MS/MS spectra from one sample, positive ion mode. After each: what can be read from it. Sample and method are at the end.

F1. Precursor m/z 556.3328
56.016(5) 85.029(10)(C4H5O2+) 121.029(28)(C7H5O2+) 145.050(7)(C6H9O4+) 191.179(16)(C14H23+) 196.809(7) 199.247(7) 209.189(40)(C14H25O+) 227.200(100)(C14H27O2+) 227.220(8) 245.211(11)(C14H29O3+) 410.872(7) 417.802(8)
Interpretation: Best ion formula, uncertain: C25H50NO12+. Another ion of the same compound would help confirm this. Retention time: 5.8 min.

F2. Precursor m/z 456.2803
57.034(16)(C3H5O+) 61.029(9)(C2H5O2+) 69.034(14)(C4H5O+) 73.029(48)(C3H5O2+) 85.029(100)(C4H5O2+) 91.039(6)(C3H7O3+) 97.029(51)(C5H5O2+) 109.029(7)(C6H5O2+) 115.039(48)(C5H7O3+) 127.039(46)(C6H7O3+) 133.049(10)(C5H9O4+) 145.049(92)(C6H9O4+) 150.076(7)(C5H12NO4+) 163.059(23)(C6H11O5+) 241.071(6)(C11H13O6+) 259.082(6) 337.244(4) 337.279(8) 337.315(5)
Interpretation: [M+NH4]+ of C20H38O10; a weak lead is CCCCCCCCOC1OC(COC2OC(C)C(O)C(O)C2O)C(O)C(O)C1O or something close to it. Retention time: 6.0 min.

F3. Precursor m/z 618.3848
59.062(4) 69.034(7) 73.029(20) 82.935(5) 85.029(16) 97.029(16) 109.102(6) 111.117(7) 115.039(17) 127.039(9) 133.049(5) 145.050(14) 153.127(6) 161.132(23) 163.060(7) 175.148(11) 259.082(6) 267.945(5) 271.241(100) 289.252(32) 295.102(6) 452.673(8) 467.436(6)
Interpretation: Small ions: 163.060 C6H11O5+, 145.050 C6H9O4+, 127.039 C6H7O3+, 115.039 C5H7O3+, 111.117 C8H15+, 109.102 C8H13+, 97.029 C5H5O2+, 85.029 C4H5O2+. Candidate ion formulas, none certain: C31H56NO11+ 0.37. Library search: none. Retention time: 5.9 min.

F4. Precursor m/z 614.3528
59.066(5) 69.034(8)(C4H5O+) 85.029(14)(C4H5O2+) 87.044(29)(C4H7O2+) 89.049(7) 97.029(37)(C5H5O2+) 97.898(6) 115.039(90)(C5H7O3+) 133.049(74)(C5H9O4+) 150.076(9)(C5H12NO4+) 163.059(7) 164.105(6) 201.038(7) 257.226(100)(C19H29+) 303.231(51)(C20H31O2+) 326.997(6) 347.680(8) 417.265(7) 444.536(7)
Interpretation: Likely formula C31H48O11 ([M+NH4]+, ion C31H52NO11+). This scan alone may not settle the call. Retention time: 6.0 min.

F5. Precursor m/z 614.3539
57.034(5)(C3H5O+) 58.009(5) 61.029(7)(C2H5O2+) 69.034(5)(C4H5O+) 73.029(10)(C3H5O2+) 85.029(16)(C4H5O2+) 97.029(17)(C5H5O2+) 115.039(23)(C5H7O3+) 124.047(5) 127.039(5)(C6H7O3+) 133.049(29)(C5H9O4+) 145.049(23)(C6H9O4+) 156.154(5) 167.151(5) 192.822(5) 209.224(5) 246.855(6) 256.847(5) 257.226(100)(C19H29+) 303.231(94)(C20H31O2+)
Interpretation: Likely formula C31H48O11 ([M+NH4]+, ion C31H52NO11+). This scan alone may not settle the call. Retention time: 5.9 min.

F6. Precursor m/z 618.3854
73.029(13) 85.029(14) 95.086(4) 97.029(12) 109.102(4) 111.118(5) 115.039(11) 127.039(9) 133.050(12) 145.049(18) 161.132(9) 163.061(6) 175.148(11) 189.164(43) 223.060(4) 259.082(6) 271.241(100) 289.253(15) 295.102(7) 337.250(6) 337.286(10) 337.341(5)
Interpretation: Small ions: 163.061 C6H11O5+, 133.050 C5H9O4+, 127.039 C6H7O3+. Formula: undetermined. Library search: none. Retention time: 5.9 min.

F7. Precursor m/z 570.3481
73.029(10)(C3H5O2+) 85.029(11)(C4H5O2+) 97.029(17)(C5H5O2+) 115.039(14)(C5H7O3+) 121.956(5) 127.039(13)(C6H7O3+) 137.023(9)(C7H5O3+) 145.049(15)(C6H9O4+) 163.060(5)(C6H11O5+) 205.195(23)(C15H25+) 223.205(32)(C15H27O+) 241.215(100)(C15H29O2+) 337.267(11) 337.305(15) 341.938(5) 401.416(6)
Interpretation: Best ion formula, uncertain: C26H52NO12+. Retention time: 6.0 min.

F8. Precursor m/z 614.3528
69.034(13)(C4H5O+) 85.029(13)(C4H5O2+) 87.044(26)(C4H7O2+) 97.029(37)(C5H5O2+) 115.039(73)(C5H7O3+) 133.049(69)(C5H9O4+) 145.049(7)(C6H9O4+) 150.075(11)(C5H12NO4+) 161.133(12)(C12H17+) 174.164(4) 208.945(4) 257.226(100)(C19H29+) 259.082(6)(C11H15O7+) 295.100(6) 303.231(57)(C20H31O2+) 349.235(6) 367.246(6) 417.266(8)
Interpretation: Likely formula C31H48O11 ([M+NH4]+, ion C31H52NO11+). This scan alone may not settle the call. Retention time: 6.0 min.

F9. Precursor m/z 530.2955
241.195(5)(C18H25+) 287.200(89)(C19H27O2+) 315.195(100) 333.205(40)(C20H29O4+)
Interpretation: Likely formula C26H40O10 ([M+NH4]+, ion C26H44NO10+). Retention time: 6.0 min.

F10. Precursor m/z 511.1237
61.957(4) 82.866(5) 113.097(4)(C7H13O+) 153.019(8)(C7H5O4+) 161.060(10)(C10H9O2+) 191.070(7)(C11H11O3+) 192.077(29)(C11H12O3+•) 255.743(5) 273.039(11)(C14H9O6+) 285.040(6)(C15H9O6+) 301.034(19)(C15H9O7+) 327.049(11) 337.254(8) 337.294(12) 339.050(15)(C18H11O7+) 357.061(8)(C18H13O8+) 461.086(45)(C25H17O9+ loss of CH6O2) 493.110(21) 511.122(100)(precursor)
Interpretation: Best ion formula, uncertain: C26H23O11+. Retention time: 6.1 min.

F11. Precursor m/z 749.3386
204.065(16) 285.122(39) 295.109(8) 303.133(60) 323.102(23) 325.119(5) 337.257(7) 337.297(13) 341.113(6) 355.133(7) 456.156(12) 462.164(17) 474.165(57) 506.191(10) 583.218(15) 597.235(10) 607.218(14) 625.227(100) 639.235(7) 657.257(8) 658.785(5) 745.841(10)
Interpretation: Candidate ion formulas, none certain: C40H53N4O6S2+ 0.29. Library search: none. Retention time: 6.1 min.

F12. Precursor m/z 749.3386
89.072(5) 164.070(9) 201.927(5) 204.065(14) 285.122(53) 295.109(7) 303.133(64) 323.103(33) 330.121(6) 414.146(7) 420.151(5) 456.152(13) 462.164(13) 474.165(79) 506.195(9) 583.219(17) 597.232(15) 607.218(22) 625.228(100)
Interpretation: Candidate ion formulas, none certain: C40H53N4O6S2+ 0.37. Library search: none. Retention time: 6.0 min.

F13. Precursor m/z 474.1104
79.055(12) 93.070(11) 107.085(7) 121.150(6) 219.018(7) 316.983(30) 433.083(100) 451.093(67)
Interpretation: Small ions: 107.085 C8H11+, 93.070 C7H9+. Formula: undetermined. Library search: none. Retention time: 5.7 min.

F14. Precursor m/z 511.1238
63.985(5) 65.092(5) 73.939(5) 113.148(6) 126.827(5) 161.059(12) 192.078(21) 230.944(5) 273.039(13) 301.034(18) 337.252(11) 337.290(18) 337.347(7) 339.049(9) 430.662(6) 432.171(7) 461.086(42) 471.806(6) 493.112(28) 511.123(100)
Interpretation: Candidate ion formulas, none certain: C26H23O11+ 0.80. If C26H23O11+: peaks explained: 493.112 C26H21O10+, 461.086 C25H17O9+, 339.049 C18H11O7+, 301.034 C15H9O7+, 273.039 C14H9O6+, 161.059 C10H9O2+. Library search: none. Retention time: 6.0 min.

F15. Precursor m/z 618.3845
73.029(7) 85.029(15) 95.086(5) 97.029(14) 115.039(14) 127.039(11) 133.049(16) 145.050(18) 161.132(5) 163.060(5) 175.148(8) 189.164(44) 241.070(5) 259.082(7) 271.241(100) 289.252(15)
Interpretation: Candidate ion formulas, none certain: C31H56NO11+ 0.69. If C31H56NO11+: assigned ions: 289.252 C20H33O+, 271.241 C20H31+, 259.082 C11H15O7+, 241.070 C11H13O6+, 189.164 C14H21+, 175.148 C13H19+, 163.060 C6H11O5+, 161.132 C12H17+, 145.050 C6H9O4+, 133.049 C5H9O4+, 127.039 C6H7O3+, 115.039 C5H7O3+, 97.029 C5H5O2+, 95.086 C7H11+, 85.029 C4H5O2+, 73.029 C3H5O2+. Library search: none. Retention time: 5.9 min.

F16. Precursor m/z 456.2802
57.034(7)(C3H5O+) 69.034(17)(C4H5O+) 73.029(48)(C3H5O2+) 85.029(100)(C4H5O2+) 90.080(5) 91.039(5)(C3H7O3+) 97.029(57)(C5H5O2+) 115.039(38)(C5H7O3+) 127.039(46)(C6H7O3+) 133.049(52)(C5H9O4+) 145.049(95)(C6H9O4+) 163.060(26)(C6H11O5+) 223.059(11)(C11H11O5+) 241.070(17)(C11H13O6+) 310.283(5) 362.847(6) 413.035(6)
Interpretation: [M+NH4]+ of C20H38O10; a weak lead is CCCCCCCCOC1OC(COC2OC(C)C(O)C(O)C2O)C(O)C(O)C1O or something close to it. Retention time: 5.9 min.

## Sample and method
Sample origin: Cunonia capensis
Acquired on: Orbitrap Fusion
Sample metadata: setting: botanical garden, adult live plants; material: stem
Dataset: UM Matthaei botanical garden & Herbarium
Keywords: Plant peptides
